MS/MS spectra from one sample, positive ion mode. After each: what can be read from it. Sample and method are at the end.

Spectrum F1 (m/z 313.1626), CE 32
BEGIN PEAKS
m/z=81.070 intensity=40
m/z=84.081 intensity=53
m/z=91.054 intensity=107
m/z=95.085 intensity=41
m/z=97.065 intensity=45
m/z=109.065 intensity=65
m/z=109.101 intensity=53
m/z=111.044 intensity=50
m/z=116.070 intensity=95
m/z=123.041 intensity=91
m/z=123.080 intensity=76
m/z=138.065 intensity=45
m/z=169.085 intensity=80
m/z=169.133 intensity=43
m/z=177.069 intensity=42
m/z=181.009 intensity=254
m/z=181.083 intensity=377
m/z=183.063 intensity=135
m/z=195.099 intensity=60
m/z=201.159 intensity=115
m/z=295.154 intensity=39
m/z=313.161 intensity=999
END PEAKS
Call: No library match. No confident formula. Low-mass fragments fit 116.070 C5H10NO2+, 109.101 C8H13+, 95.085 C7H11+, 91.054 C7H7+, 84.081 C5H10N+, 81.070 C6H9+. Possible markers: 91.054 (benzyl or tropylium). The spectrum may be mixed. Eluted at 84 s.

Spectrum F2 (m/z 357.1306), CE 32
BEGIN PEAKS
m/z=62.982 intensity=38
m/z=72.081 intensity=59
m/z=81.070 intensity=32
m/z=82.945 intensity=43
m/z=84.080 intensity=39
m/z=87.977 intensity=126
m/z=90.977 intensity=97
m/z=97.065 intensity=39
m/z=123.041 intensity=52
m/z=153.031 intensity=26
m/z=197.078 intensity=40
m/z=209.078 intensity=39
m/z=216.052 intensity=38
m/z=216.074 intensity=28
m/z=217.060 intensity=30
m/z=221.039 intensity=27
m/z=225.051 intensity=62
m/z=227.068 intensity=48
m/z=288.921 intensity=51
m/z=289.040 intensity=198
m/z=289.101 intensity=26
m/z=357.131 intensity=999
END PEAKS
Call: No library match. No confident formula. Low-mass fragments fit 84.080 C5H10N+, 81.070 C6H9+, 72.081 C4H10N+. Possible markers: 84.080 (lysine or pipecolate immonium). Eluted at 79 s.

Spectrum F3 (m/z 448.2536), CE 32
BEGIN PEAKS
m/z=57.070 intensity=238 id=C4H9+
m/z=71.086 intensity=281 id=C5H11+
m/z=85.101 intensity=273 id=C6H13+
m/z=95.049 intensity=252 id=C6H7O+
m/z=95.085 intensity=269 id=C7H11+
m/z=97.065 intensity=892 id=C6H9O+
m/z=99.044 intensity=575 id=C5H7O2+
m/z=101.060 intensity=515 id=C5H9O2+
m/z=109.065 intensity=644 id=C7H9O+
m/z=111.044 intensity=348 id=C6H7O2+
m/z=111.080 intensity=402 id=C7H11O+
m/z=113.059 intensity=442 id=C6H9O2+
m/z=115.075 intensity=383 id=C6H11O2+
m/z=121.101 intensity=262
m/z=123.080 intensity=623
m/z=125.060 intensity=260 id=C7H9O2+
m/z=139.075 intensity=272 id=C8H11O2+
m/z=153.091 intensity=225 id=C9H13O2+
m/z=169.085 intensity=999 id=C9H13O3+
m/z=395.208 intensity=201 id=C21H31O7+
m/z=413.225 intensity=336
m/z=448.255 intensity=280 id=C21H38NO9+ precursor
END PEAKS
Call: Best ion formula, uncertain: C21H38NO9+. Another ion of the same compound would help confirm this. (p = 0.80). Eluted at 89 s.

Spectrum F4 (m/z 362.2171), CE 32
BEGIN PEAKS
m/z=81.070 intensity=205 id=C6H9+
m/z=83.049 intensity=206 id=C5H7O+
m/z=95.085 intensity=271 id=C7H11+
m/z=97.065 intensity=875 id=C6H9O+
m/z=99.044 intensity=500 id=C5H7O2+
m/z=101.060 intensity=653 id=C5H9O2+
m/z=109.065 intensity=656 id=C7H9O+
m/z=111.044 intensity=289 id=C6H7O2+
m/z=111.080 intensity=320 id=C7H11O+
m/z=113.059 intensity=440 id=C6H9O2+
m/z=115.075 intensity=227 id=C6H11O2+
m/z=121.101 intensity=254
m/z=123.080 intensity=604
m/z=125.060 intensity=291 id=C7H9O2+
m/z=127.075 intensity=229 id=C7H11O2+
m/z=139.075 intensity=259 id=C8H11O2+
m/z=169.085 intensity=999 id=C9H13O3+
m/z=183.101 intensity=323 id=C10H15O3+
m/z=327.143 intensity=495
m/z=327.181 intensity=256 id=C17H27O6+
m/z=345.151 intensity=885
m/z=345.192 intensity=189 id=C17H29O7+
END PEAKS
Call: Ion C17H32NO7+, likely [M+NH4]+ of C17H28O7; structure open. (p = 0.87) The spectrum may be mixed. Eluted at 88 s.

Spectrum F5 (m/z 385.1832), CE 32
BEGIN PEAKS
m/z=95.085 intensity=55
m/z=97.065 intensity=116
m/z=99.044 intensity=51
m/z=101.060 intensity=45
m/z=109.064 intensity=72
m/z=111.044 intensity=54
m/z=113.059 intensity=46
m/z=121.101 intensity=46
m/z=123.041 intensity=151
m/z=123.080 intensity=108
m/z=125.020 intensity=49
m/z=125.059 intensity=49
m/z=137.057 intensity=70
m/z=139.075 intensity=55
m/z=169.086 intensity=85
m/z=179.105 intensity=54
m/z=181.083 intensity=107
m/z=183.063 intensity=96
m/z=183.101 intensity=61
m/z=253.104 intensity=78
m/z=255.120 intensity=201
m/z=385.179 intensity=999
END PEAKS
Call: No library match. No confident formula. Low-mass fragments fit 95.085 C7H11+. Eluted at 90 s.

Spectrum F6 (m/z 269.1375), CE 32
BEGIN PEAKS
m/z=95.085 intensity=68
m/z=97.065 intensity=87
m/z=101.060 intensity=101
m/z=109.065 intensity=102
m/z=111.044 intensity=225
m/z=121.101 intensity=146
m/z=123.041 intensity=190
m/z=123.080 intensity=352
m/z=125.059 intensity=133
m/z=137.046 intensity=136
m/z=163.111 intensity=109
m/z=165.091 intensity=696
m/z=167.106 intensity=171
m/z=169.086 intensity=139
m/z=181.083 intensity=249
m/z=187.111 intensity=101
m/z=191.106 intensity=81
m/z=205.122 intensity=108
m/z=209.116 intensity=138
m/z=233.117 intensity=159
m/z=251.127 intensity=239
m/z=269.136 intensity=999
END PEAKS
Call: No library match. No confident formula. Losses from the precursor: H2O to 251.127, 2 H2O to 233.117, C2H4O2 to 209.116, CH2O2 + H2O to 205.122. Low-mass fragments fit 95.085 C7H11+. Eluted at 87 s.

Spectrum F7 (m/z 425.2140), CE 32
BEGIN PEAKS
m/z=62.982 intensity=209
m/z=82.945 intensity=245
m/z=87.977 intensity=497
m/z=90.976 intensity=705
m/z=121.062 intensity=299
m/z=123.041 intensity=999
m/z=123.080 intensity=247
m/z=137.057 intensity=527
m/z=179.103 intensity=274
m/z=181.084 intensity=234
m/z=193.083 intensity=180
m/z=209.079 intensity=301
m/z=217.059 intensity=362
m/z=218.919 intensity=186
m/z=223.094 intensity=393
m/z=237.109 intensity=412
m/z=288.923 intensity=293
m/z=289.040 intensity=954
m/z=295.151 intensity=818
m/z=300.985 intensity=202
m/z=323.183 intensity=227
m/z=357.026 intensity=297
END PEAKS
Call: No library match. No confident formula. Eluted at 79 s.

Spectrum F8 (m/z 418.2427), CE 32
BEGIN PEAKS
m/z=95.049 intensity=193 id=C6H7O+
m/z=95.085 intensity=300 id=C7H11+
m/z=97.065 intensity=999 id=C6H9O+
m/z=99.044 intensity=650 id=C5H7O2+
m/z=101.060 intensity=434 id=C5H9O2+
m/z=107.085 intensity=181 id=C8H11+
m/z=109.065 intensity=527 id=C7H9O+
m/z=109.101 intensity=181 id=C8H13+
m/z=111.044 intensity=309 id=C6H7O2+
m/z=111.080 intensity=333 id=C7H11O+
m/z=113.059 intensity=381 id=C6H9O2+
m/z=115.075 intensity=368 id=C6H11O2+
m/z=121.101 intensity=220
m/z=123.080 intensity=545
m/z=125.059 intensity=231 id=C7H9O2+
m/z=137.096 intensity=237 id=C9H13O+
m/z=139.075 intensity=319 id=C8H11O2+
m/z=169.086 intensity=606 id=C9H13O3+
m/z=383.165 intensity=170
m/z=383.214 intensity=318
m/z=401.164 intensity=211
m/z=401.217 intensity=276 id=C20H33O8+
END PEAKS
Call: Best ion formula, uncertain: C20H36NO8+. (p = 0.80). Eluted at 91 s.

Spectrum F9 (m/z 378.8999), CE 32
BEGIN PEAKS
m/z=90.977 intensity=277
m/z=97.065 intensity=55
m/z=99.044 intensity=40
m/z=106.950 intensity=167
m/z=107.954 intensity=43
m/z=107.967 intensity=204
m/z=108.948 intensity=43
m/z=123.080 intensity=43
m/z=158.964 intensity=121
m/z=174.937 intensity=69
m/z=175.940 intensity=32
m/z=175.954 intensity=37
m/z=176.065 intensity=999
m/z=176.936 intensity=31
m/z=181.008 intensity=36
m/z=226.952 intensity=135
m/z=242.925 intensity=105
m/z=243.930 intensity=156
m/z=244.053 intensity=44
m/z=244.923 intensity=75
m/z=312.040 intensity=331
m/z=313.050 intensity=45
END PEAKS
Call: Reads as inorganic or metal-containing ion. A better scan would help confirm this. (p = 0.78). Eluted at 81 s.

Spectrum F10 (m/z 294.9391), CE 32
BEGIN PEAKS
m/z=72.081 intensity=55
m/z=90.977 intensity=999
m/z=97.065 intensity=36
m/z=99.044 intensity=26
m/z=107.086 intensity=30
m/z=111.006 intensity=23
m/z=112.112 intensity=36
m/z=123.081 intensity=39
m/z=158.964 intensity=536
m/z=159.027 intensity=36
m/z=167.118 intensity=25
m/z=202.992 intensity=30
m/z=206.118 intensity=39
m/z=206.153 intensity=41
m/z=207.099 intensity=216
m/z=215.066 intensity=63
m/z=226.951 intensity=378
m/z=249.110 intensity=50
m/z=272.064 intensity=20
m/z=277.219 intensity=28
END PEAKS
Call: Probably not a sample metabolite as such: salt cluster ion, C4O4F6Na3+. (p = 0.97) The spectrum may be mixed. Eluted at 85 s.

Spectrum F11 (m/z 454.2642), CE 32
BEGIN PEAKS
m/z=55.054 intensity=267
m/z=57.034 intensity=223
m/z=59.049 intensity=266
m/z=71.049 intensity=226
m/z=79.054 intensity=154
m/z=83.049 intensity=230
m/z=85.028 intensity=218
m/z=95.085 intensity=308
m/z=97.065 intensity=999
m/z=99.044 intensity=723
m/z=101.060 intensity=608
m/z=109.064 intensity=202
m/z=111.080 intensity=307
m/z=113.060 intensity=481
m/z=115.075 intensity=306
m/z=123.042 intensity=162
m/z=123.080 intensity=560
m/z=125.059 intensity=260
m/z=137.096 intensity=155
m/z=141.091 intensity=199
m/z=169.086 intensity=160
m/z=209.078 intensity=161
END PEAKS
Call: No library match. Ranked ion formulas (unconfirmed): C20H40NO10+ (score 0.53, explains 93%). Assuming C20H40NO10+: main product ions: 169.086 C9H13O3+, 141.091 C8H13O2+, 137.096 C9H13O+, 125.059 C7H9O2+, 115.075 C6H11O2+, 113.060 C6H9O2+, 111.080 C7H11O+, 109.064 C7H9O+, 101.060 C5H9O2+, 99.044 C5H7O2+, 97.065 C6H9O+, 95.085 C7H11+, 85.028 C4H5O2+, 83.049 C5H7O+, 79.054 C6H7+, 71.049 C4H7O+, 59.049 C3H7O+, 57.034 C3H5O+, 55.054 C4H7+. Eluted at 91 s.

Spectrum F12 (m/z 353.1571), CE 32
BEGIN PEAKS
m/z=69.070 intensity=16 id=C5H9+
m/z=95.085 intensity=17 id=C7H11+
m/z=97.065 intensity=21 id=C6H9O+
m/z=109.065 intensity=24 id=C7H9O+
m/z=109.101 intensity=16 id=C8H13+
m/z=111.005 intensity=17 id=C3H4NaO3+
m/z=123.042 intensity=20 id=C5H8NaO2+
m/z=123.080 intensity=34
m/z=125.021 intensity=27 id=C4H6NaO3+
m/z=163.073 intensity=15 id=C8H12NaO2+
m/z=167.069 intensity=13 id=C9H11O3+
m/z=169.086 intensity=26 id=C9H13O3+
m/z=193.083 intensity=18 id=C9H14NaO3+
m/z=209.078 intensity=100 id=C9H14NaO4+
m/z=223.094 intensity=67 id=C10H16NaO4+
m/z=247.130 intensity=30 id=C13H20NaO3+
m/z=265.105 intensity=15 id=C12H18NaO5+
m/z=265.141 intensity=161 id=C13H22NaO4+
m/z=295.115 intensity=21 id=C13H20NaO6+
m/z=295.152 intensity=15
m/z=335.147 intensity=27 id=C16H24NaO6+
m/z=353.155 intensity=999 id=C16H26NaO7+ precursor
END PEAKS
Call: Best ion formula, uncertain: C16H26NaO7+. (p = 0.70) The spectrum may be mixed. Eluted at 86 s.

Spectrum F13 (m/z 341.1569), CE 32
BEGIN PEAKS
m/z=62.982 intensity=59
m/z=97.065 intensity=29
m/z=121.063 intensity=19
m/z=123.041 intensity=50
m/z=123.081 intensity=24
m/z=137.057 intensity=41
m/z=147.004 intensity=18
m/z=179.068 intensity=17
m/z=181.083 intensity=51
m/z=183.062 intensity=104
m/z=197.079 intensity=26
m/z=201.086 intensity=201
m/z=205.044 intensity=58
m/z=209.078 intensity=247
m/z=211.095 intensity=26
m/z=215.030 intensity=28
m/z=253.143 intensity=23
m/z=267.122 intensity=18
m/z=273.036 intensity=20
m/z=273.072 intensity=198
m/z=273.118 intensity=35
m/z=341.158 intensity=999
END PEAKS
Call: Best ion formula, uncertain: C15H26NaO7+. A better scan would help confirm this. Eluted at 82 s.

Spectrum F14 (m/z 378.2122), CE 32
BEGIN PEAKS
m/z=59.049 intensity=170 id=C3H7O+
m/z=71.049 intensity=161 id=C4H7O+
m/z=73.065 intensity=223 id=C4H9O+
m/z=81.070 intensity=145 id=C6H9+
m/z=83.049 intensity=156 id=C5H7O+
m/z=95.085 intensity=229 id=C7H11+
m/z=97.065 intensity=999 id=C6H9O+
m/z=99.044 intensity=546 id=C5H7O2+
m/z=101.060 intensity=326 id=C5H9O2+
m/z=109.065 intensity=353 id=C7H9O+
m/z=111.044 intensity=291 id=C6H7O2+
m/z=111.080 intensity=195 id=C7H11O+
m/z=113.060 intensity=221 id=C6H9O2+
m/z=115.075 intensity=328 id=C6H11O2+
m/z=123.080 intensity=444
m/z=125.059 intensity=245 id=C7H9O2+
m/z=139.075 intensity=151 id=C8H11O2+
m/z=157.086 intensity=149 id=C8H13O3+
m/z=169.085 intensity=214 id=C9H13O3+
m/z=183.102 intensity=143 id=C10H15O3+
m/z=343.176 intensity=171 id=C17H27O7+
m/z=378.212 intensity=658 id=C17H32NO8+ precursor
END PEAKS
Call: Ion C17H32NO8+, likely [M+NH4]+ of C17H28O8; structure open. (p = 0.88). Eluted at 86 s.

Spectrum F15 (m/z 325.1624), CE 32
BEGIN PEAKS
m/z=97.065 intensity=63 id=C6H9O+
m/z=99.044 intensity=26 id=C5H7O2+
m/z=101.060 intensity=26 id=C5H9O2+
m/z=109.065 intensity=47 id=C7H9O+
m/z=111.044 intensity=34 id=C6H7O2+
m/z=113.059 intensity=34 id=C6H9O2+
m/z=121.101 intensity=39
m/z=123.042 intensity=38 id=C5H8NaO2+
m/z=123.080 intensity=85
m/z=137.095 intensity=28 id=C9H13O+
m/z=139.075 intensity=40 id=C8H11O2+
m/z=169.086 intensity=40 id=C9H13O3+
m/z=179.068 intensity=37 id=C8H12NaO3+
m/z=181.084 intensity=50 id=C10H13O3+
m/z=193.083 intensity=56 id=C9H14NaO3+
m/z=209.078 intensity=30 id=C9H14NaO4+
m/z=237.110 intensity=33
m/z=265.143 intensity=32 id=C15H21O4+
m/z=267.120 intensity=78 id=C12H20NaO5+
m/z=267.158 intensity=33 id=C15H23O4+
m/z=307.153 intensity=71
m/z=325.163 intensity=999 id=C15H26NaO6+ precursor
END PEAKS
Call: Best ion formula, uncertain: C15H26NaO6+. Another ion of the same compound would help confirm this. (p = 0.67) The spectrum may be mixed. Eluted at 90 s.

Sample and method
Sample origin: Mus musculus
MS platform: Thermo Q Exactive HF hybrid Orbitrap
Material: liver
Medium: standard chow diet
Study: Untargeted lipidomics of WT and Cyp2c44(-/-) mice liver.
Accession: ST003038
